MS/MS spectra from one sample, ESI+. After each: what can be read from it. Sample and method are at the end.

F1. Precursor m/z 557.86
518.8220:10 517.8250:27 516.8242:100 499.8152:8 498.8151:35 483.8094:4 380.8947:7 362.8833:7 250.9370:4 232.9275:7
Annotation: Reads as inorganic or metal-containing ion. (p = 0.80). Observed at 123 s.

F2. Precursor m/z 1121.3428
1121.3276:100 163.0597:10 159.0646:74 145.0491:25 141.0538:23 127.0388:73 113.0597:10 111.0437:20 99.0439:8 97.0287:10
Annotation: By mass alone: 97.0287 C5H5O2+. Formula: undetermined. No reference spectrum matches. Observed at 183 s.

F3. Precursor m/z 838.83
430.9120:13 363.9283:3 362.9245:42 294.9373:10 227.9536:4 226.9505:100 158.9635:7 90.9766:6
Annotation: Probably not a sample metabolite as such: salt cluster ion, C9H8O17F12P2Na7+. (p = 0.76). Observed at 159 s.

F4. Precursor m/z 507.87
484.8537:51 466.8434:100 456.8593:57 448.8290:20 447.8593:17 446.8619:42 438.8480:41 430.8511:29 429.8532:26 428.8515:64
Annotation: Reads as inorganic or metal-containing ion. (p = 0.80). Observed at 133 s.

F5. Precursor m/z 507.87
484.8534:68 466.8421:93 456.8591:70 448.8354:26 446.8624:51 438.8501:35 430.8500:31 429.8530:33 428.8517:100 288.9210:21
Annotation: Reads as inorganic or metal-containing ion. (p = 0.80). Observed at 124 s.

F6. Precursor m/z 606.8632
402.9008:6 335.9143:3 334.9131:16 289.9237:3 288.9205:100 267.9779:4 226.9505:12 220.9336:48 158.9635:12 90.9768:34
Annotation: Reads as inorganic or metal-containing ion. (p = 0.80). Observed at 166 s.

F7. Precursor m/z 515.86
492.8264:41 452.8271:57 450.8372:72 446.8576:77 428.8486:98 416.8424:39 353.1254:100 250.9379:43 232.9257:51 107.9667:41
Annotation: Reads as inorganic or metal-containing ion. (p = 0.80). Observed at 133 s.

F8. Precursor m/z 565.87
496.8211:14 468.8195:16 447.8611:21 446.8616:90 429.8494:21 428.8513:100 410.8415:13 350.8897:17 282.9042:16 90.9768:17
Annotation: Reads as inorganic or metal-containing ion. (p = 0.80). Observed at 127 s.

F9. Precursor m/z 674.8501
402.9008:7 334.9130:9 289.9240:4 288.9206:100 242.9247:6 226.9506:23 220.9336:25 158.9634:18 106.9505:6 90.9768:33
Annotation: Reads as inorganic or metal-containing ion. (p = 0.80). Observed at 167 s.

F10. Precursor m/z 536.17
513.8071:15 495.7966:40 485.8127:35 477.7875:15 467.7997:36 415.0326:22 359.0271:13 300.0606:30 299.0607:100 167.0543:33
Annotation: Reads as siloxane background ion. (p = 0.95). Observed at 137 s.

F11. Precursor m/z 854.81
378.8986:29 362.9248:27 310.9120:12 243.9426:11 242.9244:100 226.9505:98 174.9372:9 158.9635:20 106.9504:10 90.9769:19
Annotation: Probably not a sample metabolite as such: salt cluster ion, C12H8O20F6Na10K+. (p = 0.86). Observed at 161 s.

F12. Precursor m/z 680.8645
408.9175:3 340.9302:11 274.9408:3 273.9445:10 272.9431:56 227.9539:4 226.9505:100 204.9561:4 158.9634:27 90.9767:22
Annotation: Reads as inorganic or metal-containing ion. (p = 0.80). Observed at 153 s.

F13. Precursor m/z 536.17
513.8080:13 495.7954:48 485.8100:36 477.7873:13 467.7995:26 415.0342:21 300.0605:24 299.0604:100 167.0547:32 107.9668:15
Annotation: Reads as siloxane background ion. (p = 0.95). Observed at 130 s.

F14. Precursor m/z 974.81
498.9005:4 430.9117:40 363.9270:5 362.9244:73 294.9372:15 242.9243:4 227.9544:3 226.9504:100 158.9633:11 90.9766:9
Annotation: Probably not a sample metabolite as such: salt cluster ion, C14H10O24F6Na13+. (p = 0.88). Observed at 159 s.

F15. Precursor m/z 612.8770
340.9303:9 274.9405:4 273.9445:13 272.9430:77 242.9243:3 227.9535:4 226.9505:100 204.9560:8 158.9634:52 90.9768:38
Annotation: Reads as inorganic or metal-containing ion. (p = 0.80). Observed at 155 s.

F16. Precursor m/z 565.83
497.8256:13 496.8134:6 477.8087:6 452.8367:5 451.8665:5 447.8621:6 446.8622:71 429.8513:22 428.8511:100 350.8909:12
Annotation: Reads as inorganic or metal-containing ion. (p = 0.80). Observed at 137 s.

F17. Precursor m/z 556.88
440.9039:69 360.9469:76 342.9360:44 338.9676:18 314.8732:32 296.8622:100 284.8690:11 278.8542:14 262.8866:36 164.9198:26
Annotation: Reads as inorganic or metal-containing ion. (p = 0.80). Observed at 183 s.

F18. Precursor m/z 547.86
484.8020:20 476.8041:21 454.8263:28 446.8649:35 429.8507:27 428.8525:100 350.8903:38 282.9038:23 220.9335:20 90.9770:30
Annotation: Reads as inorganic or metal-containing ion. (p = 0.80). Observed at 131 s.

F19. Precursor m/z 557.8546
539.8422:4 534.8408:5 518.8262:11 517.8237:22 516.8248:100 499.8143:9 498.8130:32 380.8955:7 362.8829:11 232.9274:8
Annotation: Reads as inorganic or metal-containing ion. (p = 0.80). Observed at 136 s.

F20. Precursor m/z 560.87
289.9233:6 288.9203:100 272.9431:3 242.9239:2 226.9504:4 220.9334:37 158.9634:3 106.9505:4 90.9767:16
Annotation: Reads as inorganic or metal-containing ion. (p = 0.80). Observed at 159 s.

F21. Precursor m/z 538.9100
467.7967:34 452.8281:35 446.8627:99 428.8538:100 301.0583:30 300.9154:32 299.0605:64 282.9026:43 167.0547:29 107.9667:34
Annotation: Reads as inorganic or metal-containing ion. (p = 0.80). Observed at 128 s.

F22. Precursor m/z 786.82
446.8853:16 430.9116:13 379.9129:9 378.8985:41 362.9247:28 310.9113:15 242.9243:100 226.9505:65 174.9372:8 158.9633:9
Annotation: Probably not a sample metabolite as such: salt cluster ion, C11H7O18F6Na9K+. (p = 0.91). Observed at 160 s.

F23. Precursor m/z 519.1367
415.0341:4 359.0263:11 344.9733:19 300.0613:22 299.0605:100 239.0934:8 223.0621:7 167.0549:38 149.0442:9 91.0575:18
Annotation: Reads as siloxane background ion. (p = 0.95). Observed at 121 s.

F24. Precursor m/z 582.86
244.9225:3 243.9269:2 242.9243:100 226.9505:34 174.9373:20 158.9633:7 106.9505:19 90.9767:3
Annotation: Reads as inorganic or metal-containing ion. (p = 0.80). Observed at 155 s.

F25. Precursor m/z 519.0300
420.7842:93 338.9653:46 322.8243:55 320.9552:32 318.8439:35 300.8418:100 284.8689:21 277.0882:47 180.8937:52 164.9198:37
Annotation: Reads as inorganic or metal-containing ion. (p = 0.80). Observed at 174 s.

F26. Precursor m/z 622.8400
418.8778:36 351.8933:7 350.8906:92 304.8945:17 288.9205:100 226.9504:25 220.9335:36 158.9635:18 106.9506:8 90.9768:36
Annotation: Reads as inorganic or metal-containing ion. (p = 0.80). Observed at 163 s.

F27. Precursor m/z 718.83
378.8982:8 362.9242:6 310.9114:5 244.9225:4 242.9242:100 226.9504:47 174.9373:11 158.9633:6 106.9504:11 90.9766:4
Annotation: Probably not a sample metabolite as such: salt cluster ion, C10H10O20Na10K+. (p = 0.83). Observed at 154 s.

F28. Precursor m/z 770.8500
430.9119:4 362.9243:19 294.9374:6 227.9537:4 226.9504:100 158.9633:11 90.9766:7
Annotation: Probably not a sample metabolite as such: salt cluster ion, C11H7O18F6Na10+. A better scan would help confirm this. (p = 0.88). Observed at 152 s.

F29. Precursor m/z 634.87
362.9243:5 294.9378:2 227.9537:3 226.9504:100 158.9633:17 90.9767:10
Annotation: Reads as inorganic or metal-containing ion. (p = 0.80). Observed at 152 s.

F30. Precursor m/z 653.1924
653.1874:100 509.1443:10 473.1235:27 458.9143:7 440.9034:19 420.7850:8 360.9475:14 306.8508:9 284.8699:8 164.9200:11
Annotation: Formula: undetermined. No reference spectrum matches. Observed at 182 s.

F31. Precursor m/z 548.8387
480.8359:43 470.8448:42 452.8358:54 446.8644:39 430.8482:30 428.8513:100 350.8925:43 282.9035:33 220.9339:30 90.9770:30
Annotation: Reads as inorganic or metal-containing ion. (p = 0.80). Observed at 133 s.

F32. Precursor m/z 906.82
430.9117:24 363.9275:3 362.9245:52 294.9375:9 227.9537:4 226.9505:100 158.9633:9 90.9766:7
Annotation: Probably not a sample metabolite as such: salt cluster ion, C13H13O26Na14+. (p = 0.90). Observed at 159 s.

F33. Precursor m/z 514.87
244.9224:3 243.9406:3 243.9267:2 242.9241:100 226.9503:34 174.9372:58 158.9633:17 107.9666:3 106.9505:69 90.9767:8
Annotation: Reads as inorganic or metal-containing ion. (p = 0.80). Observed at 156 s.

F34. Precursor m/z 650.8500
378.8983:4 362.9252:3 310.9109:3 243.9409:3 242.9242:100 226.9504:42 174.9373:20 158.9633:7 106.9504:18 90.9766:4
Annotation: Reads as inorganic or metal-containing ion. (p = 0.80). Observed at 154 s.

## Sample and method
Organism or sample type: Nostoc punctiforme
Instrument: Q Exactive
Preparation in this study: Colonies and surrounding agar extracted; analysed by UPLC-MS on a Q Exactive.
Extract: agar surrounding colonies
Strain: ATCC 29133 (PCC 73102)
Genotype: wild type
Title: Nostoc punctiforme ATCC 29133
